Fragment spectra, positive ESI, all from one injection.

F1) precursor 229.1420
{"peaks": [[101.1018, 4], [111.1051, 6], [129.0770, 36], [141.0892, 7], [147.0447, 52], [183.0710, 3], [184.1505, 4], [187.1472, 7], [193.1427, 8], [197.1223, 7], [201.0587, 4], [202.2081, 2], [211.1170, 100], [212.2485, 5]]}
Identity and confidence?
Best ion formula, uncertain: C12H21O4+. A better scan would help confirm this. Some main peaks are unassigned, so the spectrum may be mixed. RT = 10.5 min

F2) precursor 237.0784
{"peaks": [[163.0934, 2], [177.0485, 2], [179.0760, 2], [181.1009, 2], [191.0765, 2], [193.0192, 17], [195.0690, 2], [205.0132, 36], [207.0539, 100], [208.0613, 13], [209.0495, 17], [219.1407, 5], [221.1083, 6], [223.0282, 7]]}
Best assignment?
Reads as siloxane background ion. A better scan would help confirm this. RT = 11.4 min

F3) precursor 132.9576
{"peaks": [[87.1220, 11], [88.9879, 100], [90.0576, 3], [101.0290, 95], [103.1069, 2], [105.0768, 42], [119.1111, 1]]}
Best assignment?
Reads as inorganic or metal-containing ion. A better scan would help confirm this. RT = 11.4 min

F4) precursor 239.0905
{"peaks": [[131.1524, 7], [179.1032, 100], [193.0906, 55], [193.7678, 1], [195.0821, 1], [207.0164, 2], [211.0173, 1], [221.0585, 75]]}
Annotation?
Best ion formula, uncertain: C12H15O5+. A better scan would help confirm this. Some main peaks are unassigned, so the spectrum may be mixed. RT = 10.3 min

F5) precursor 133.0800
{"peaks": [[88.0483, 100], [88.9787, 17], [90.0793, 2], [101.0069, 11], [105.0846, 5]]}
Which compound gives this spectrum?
Best ion formula, uncertain: C5H13N2S+. A better scan would help confirm this. Some main peaks are unassigned, so the spectrum may be mixed. RT = 9.7 min

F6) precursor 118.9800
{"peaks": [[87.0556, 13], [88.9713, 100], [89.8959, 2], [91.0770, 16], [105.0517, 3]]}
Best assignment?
Reads as inorganic or metal-containing ion. A better scan would help confirm this. RT = 11.7 min

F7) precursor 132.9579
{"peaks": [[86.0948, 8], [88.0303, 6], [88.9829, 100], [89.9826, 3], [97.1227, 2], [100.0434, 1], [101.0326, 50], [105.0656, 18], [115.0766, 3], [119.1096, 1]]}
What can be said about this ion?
Reads as inorganic or metal-containing ion. A better scan would help confirm this. RT = 9.5 min

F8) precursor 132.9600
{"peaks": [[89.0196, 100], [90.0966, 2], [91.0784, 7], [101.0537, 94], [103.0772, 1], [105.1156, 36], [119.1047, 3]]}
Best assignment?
Reads as inorganic or metal-containing ion. A better scan would help confirm this. RT = 11.4 min

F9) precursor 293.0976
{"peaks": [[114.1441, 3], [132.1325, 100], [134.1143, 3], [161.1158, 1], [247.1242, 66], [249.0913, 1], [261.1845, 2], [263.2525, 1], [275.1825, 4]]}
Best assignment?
Best ion formula, uncertain: C10H17N2O8+. Another ion of the same compound would help confirm this. Some main peaks are unassigned, so the spectrum may be mixed. RT = 9.0 min

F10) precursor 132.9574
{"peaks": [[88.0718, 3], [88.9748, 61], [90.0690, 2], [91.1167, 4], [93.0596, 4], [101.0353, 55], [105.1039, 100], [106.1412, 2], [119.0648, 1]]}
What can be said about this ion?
Reads as inorganic or metal-containing ion. A better scan would help confirm this. RT = 10.8 min

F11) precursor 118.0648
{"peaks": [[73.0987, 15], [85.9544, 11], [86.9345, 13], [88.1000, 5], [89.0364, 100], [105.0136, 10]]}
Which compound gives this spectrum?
Best ion formula, uncertain: C8H8N+. A better scan would help confirm this. Some main peaks are unassigned, so the spectrum may be mixed. RT = 8.9 min

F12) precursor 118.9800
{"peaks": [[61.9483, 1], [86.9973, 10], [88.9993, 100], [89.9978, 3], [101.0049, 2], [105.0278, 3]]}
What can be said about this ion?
Reads as inorganic or metal-containing ion. A better scan would help confirm this. RT = 9.3 min

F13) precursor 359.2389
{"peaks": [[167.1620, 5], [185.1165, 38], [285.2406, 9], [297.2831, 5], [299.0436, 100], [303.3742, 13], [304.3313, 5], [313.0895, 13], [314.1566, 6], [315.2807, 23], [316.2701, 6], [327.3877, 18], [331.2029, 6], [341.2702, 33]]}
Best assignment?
Reads as siloxane background ion. A better scan would help confirm this. RT = 11.8 min

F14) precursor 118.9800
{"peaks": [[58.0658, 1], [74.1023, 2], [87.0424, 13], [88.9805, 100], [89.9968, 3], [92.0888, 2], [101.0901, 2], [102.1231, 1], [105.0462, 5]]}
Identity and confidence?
Reads as inorganic or metal-containing ion. A better scan would help confirm this. RT = 10.1 min

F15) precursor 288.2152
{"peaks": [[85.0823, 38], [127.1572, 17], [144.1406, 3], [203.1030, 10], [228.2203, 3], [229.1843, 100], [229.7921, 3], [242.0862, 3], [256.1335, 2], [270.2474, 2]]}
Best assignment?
Best ion formula, uncertain: C15H30NO4+. A better scan would help confirm this. Some main peaks are unassigned, so the spectrum may be mixed. RT = 10.5 min

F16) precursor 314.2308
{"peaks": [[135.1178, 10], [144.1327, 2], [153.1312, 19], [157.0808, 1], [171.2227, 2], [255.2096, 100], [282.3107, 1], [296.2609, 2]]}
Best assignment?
Best ion formula, uncertain: C17H32NO4+. A better scan would help confirm this. Some main peaks are unassigned, so the spectrum may be mixed. RT = 10.8 min

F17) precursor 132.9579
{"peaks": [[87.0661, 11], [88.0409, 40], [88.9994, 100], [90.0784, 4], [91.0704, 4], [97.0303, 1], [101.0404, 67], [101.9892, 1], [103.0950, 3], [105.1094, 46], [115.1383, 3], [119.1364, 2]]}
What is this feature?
Reads as inorganic or metal-containing ion. A better scan would help confirm this. RT = 10.0 min

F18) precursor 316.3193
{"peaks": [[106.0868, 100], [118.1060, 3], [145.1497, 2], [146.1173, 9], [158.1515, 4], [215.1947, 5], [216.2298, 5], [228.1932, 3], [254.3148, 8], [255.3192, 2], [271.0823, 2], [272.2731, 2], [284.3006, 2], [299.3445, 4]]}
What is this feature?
Best ion formula, uncertain: C19H42NO2+. RT = 11.3 min

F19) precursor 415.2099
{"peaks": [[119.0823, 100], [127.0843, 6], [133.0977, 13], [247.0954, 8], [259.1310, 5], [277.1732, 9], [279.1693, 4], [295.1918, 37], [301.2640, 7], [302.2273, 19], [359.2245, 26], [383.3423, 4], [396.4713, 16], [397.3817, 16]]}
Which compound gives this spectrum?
Best ion formula, uncertain: C24H31O6+. A better scan would help confirm this. Some main peaks are unassigned, so the spectrum may be mixed. RT = 11.6 min

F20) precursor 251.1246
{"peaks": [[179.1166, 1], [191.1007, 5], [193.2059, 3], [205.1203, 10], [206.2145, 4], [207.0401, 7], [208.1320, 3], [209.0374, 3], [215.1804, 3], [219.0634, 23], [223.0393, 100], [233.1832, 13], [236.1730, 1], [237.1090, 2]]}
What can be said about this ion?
Best ion formula, uncertain: C12H20NaO4+. Another ion of the same compound would help confirm this. Some main peaks are unassigned, so the spectrum may be mixed. RT = 9.2 min

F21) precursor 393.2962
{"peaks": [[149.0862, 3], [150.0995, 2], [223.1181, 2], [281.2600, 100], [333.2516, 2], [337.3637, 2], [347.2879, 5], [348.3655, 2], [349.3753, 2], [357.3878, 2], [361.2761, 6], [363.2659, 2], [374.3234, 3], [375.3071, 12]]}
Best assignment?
Best ion formula, uncertain: C22H42NaO4+. Another ion of the same compound would help confirm this. Some main peaks are unassigned, so the spectrum may be mixed. RT = 11.7 min

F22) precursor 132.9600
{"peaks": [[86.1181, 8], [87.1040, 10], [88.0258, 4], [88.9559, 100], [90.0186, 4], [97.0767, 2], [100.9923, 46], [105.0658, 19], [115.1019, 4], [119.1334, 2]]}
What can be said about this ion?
Reads as inorganic or metal-containing ion. A better scan would help confirm this. RT = 9.5 min

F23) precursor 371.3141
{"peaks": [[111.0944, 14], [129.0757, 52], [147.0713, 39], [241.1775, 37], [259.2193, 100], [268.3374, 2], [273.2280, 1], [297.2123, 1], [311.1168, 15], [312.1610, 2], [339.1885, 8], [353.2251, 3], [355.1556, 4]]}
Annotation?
Best ion formula, uncertain: C22H43O4+. A better scan would help confirm this. Some main peaks are unassigned, so the spectrum may be mixed. RT = 11.8 min

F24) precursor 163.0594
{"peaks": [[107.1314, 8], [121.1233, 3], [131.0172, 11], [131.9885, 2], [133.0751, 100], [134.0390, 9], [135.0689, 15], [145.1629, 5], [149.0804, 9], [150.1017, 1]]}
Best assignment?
Best ion formula, uncertain: C6H11O5+. A better scan would help confirm this. Some main peaks are unassigned, so the spectrum may be mixed. RT = 10.8 min

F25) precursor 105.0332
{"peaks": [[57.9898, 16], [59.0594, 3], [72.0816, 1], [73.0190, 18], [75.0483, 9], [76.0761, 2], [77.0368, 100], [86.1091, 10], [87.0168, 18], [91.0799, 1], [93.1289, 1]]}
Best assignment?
Best ion formula, uncertain: C7H5O+. A better scan would help confirm this. RT = 9.5 min

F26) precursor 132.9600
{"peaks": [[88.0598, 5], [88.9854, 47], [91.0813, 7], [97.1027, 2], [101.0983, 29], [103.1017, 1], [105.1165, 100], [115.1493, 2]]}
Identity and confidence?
Reads as inorganic or metal-containing ion. A better scan would help confirm this. RT = 11.0 min

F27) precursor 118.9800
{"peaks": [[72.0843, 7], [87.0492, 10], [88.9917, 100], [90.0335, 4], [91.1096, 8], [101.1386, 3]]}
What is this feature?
Reads as inorganic or metal-containing ion. A better scan would help confirm this. RT = 9.6 min

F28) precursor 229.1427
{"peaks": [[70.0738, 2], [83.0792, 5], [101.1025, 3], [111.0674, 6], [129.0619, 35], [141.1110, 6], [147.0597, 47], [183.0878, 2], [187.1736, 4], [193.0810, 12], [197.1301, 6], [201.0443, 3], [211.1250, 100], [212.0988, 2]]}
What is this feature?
Best ion formula, uncertain: C12H21O4+. A better scan would help confirm this. Some main peaks are unassigned, so the spectrum may be mixed. RT = 9.3 min

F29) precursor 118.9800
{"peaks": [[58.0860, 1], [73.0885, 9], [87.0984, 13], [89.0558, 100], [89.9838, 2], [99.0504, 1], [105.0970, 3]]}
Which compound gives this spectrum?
Reads as inorganic or metal-containing ion. A better scan would help confirm this. RT = 10.8 min

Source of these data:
Organism: Homo sapiens
MS platform: LTQ Orbitrap Velos (Thermo Scientific)
Material: maternal plasma
Title: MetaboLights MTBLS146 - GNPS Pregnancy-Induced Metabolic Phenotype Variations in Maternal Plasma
